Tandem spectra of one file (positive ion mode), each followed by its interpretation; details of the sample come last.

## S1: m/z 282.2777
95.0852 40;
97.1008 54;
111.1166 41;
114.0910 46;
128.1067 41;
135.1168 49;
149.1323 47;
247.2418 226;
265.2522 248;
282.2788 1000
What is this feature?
A weak lead: FA 18:1 amide, C18H35NO, [M+H]+. Confidence 0.61. Retention time: 1 s.
Peak formulas, by exact mass: m/z 282.2788 C18H36NO+ precursor; m/z 265.2522 C18H33O+; m/z 247.2418 C18H31+; m/z 149.1323 C11H17+; m/z 135.1168 C10H15+; m/z 128.1067 C7H14NO+; m/z 114.0910 C6H12NO+; m/z 111.1166 C8H15+; m/z 97.1008 C7H13+; m/z 95.0852 C7H11+

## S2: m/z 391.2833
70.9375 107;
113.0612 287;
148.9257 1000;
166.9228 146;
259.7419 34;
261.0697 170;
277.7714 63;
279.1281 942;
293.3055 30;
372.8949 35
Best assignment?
Best ion formula, uncertain: C24H39O4+. A better scan would help confirm this. Some main peaks are unassigned, so the spectrum may be mixed. Retention time: 12 s.

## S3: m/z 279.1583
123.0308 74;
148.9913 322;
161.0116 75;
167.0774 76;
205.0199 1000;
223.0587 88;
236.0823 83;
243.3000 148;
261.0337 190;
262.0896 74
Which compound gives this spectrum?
Ion formula C16H23O4+; adduct and structure open. A better scan would help confirm this. Some main peaks are unassigned, so the spectrum may be mixed. Retention time: 13 s.

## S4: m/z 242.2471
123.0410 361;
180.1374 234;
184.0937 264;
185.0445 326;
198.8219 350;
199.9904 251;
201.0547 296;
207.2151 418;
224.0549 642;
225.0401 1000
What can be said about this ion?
Best ion formula, uncertain: C15H32NO+. A better scan would help confirm this. Retention time: 17 s.

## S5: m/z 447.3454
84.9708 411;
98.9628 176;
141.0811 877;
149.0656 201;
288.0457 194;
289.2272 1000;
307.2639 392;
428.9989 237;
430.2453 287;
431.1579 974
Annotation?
Best ion formula, uncertain: C28H47O4+. Some main peaks are unassigned, so the spectrum may be mixed. Retention time: 18 s.

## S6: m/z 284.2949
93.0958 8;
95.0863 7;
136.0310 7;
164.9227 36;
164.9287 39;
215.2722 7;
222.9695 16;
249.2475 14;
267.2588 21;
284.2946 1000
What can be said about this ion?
Best ion formula, uncertain: C18H38NO+. Retention time: 21 s.

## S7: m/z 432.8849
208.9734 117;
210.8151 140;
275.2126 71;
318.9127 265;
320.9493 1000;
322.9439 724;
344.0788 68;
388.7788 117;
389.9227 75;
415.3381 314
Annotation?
Reads as inorganic or metal-containing ion. A better scan would help confirm this. Confidence 0.78. Retention time: 25 s.

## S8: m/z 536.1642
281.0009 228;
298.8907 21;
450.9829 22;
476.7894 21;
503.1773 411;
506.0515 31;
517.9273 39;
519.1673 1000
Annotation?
Reads as siloxane background ion. A better scan would help confirm this. Confidence 0.93. Retention time: 26 s.

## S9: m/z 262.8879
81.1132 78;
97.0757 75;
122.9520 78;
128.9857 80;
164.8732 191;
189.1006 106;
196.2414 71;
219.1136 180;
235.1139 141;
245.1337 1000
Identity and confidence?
Reads as inorganic or metal-containing ion. A better scan would help confirm this. Confidence 0.78. Retention time: 30 s.

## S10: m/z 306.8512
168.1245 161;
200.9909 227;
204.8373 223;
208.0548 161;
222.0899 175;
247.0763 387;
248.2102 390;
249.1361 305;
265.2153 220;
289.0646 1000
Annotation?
Reads as inorganic or metal-containing ion. A better scan would help confirm this. Confidence 0.78. Retention time: 32 s.

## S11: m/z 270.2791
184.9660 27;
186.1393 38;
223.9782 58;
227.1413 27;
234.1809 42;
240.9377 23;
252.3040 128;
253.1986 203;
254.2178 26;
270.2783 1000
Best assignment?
Best ion formula, uncertain: C17H36NO+. A better scan would help confirm this. Retention time: 34 s.

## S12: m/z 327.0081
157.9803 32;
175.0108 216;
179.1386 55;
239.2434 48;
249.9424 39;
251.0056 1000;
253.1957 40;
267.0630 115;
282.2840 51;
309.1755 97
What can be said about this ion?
Best ion formula, uncertain: C9H19Cl3O4P+. A better scan would help confirm this. Some main peaks are unassigned, so the spectrum may be mixed. Retention time: 40 s.

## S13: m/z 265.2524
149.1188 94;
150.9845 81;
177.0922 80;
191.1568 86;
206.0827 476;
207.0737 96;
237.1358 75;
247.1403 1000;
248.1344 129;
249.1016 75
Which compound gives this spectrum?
Best ion formula, uncertain: C18H33O+. A better scan would help confirm this. Some main peaks are unassigned, so the spectrum may be mixed. Retention time: 42 s.

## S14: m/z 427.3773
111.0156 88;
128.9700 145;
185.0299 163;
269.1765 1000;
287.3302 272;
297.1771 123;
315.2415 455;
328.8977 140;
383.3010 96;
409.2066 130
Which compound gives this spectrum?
Best ion formula, uncertain: C26H51O4+. A better scan would help confirm this. Some main peaks are unassigned, so the spectrum may be mixed. Retention time: 44 s.

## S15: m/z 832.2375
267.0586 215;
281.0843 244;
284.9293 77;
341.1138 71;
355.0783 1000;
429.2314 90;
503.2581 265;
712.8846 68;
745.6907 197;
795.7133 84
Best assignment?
Reads as siloxane background ion. A better scan would help confirm this. Confidence 0.93. Retention time: 44 s.

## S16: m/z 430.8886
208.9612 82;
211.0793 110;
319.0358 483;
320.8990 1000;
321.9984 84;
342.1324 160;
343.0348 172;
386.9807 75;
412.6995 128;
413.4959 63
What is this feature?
Reads as inorganic or metal-containing ion. A better scan would help confirm this. Confidence 0.51. Retention time: 45 s.

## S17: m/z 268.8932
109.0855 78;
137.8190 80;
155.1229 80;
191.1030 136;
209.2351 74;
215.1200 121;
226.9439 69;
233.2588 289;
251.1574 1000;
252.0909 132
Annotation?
Reads as inorganic or metal-containing ion. A better scan would help confirm this. Confidence 0.78. Retention time: 46 s.

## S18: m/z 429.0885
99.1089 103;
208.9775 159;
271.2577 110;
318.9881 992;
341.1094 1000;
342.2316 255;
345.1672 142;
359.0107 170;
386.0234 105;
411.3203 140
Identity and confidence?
Reads as siloxane background ion. A better scan would help confirm this. Confidence 0.93. Retention time: 50 s.

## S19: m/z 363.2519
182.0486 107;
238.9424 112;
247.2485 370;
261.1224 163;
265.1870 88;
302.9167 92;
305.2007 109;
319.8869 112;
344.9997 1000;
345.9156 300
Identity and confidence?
Best ion formula, uncertain: C22H35O4+. A better scan would help confirm this. Some main peaks are unassigned, so the spectrum may be mixed. Retention time: 50 s.

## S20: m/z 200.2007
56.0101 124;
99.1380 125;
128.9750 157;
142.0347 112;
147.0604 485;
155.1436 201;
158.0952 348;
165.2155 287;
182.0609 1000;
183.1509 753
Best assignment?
Best ion formula, uncertain: C12H26NO+. A better scan would help confirm this. Some main peaks are unassigned, so the spectrum may be mixed. Retention time: 53 s.

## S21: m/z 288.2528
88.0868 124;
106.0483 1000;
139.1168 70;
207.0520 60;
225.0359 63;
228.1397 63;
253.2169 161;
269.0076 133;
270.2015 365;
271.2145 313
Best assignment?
Best ion formula, uncertain: C16H34NO3+. Some main peaks are unassigned, so the spectrum may be mixed. Retention time: 56 s.

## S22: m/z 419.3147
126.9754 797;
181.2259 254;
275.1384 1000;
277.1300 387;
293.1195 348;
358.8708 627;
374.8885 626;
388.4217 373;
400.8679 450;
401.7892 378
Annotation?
Best ion formula, uncertain: C26H43O4+. Some main peaks are unassigned, so the spectrum may be mixed. Retention time: 56 s.

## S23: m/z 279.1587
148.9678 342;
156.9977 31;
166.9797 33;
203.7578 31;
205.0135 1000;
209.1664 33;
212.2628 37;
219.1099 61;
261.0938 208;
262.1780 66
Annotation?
Ion formula C16H23O4+; adduct and structure open. A better scan would help confirm this. Some main peaks are unassigned, so the spectrum may be mixed. Retention time: 75 s.

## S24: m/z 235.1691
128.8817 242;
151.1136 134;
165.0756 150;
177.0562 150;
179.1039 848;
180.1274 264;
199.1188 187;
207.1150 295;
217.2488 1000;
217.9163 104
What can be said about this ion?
Best ion formula, uncertain: C15H23O2+. A better scan would help confirm this. Retention time: 77 s.

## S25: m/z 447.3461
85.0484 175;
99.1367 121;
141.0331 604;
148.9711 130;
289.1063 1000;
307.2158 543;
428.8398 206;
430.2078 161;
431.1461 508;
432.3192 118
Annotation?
Best ion formula, uncertain: C28H47O4+. A better scan would help confirm this. Some main peaks are unassigned, so the spectrum may be mixed. Retention time: 78 s.

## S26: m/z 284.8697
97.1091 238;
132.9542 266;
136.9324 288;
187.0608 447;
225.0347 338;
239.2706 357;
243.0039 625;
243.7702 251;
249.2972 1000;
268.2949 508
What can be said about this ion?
Reads as inorganic or metal-containing ion. A better scan would help confirm this. Confidence 0.78. Retention time: 83 s.

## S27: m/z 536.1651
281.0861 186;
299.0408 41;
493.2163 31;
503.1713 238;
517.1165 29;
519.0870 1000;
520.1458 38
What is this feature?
Reads as siloxane background ion. A better scan would help confirm this. Confidence 0.93. Retention time: 85 s.

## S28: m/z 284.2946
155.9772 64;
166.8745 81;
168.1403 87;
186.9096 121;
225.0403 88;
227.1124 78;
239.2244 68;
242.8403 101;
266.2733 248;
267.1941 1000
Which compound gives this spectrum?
Best ion formula, uncertain: C18H38NO+. Retention time: 88 s.

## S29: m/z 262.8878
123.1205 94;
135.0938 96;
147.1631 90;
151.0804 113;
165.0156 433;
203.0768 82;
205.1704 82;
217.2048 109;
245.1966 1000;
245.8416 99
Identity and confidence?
Reads as inorganic or metal-containing ion. A better scan would help confirm this. Confidence 0.78. Retention time: 92 s.

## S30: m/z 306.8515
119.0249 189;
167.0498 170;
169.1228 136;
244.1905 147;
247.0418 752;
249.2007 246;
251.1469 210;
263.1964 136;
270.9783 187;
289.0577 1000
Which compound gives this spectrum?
Reads as inorganic or metal-containing ion. A better scan would help confirm this. Confidence 0.78. Retention time: 93 s.

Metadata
Species: Homo sapiens
MS platform: LTQ Orbitrap Velos
Time: 3 hours
Method: lipidomics, positive mode
Material: Calu-3 2B4 cells
Treatment: MERS-CoV expressing RFP infection
Project: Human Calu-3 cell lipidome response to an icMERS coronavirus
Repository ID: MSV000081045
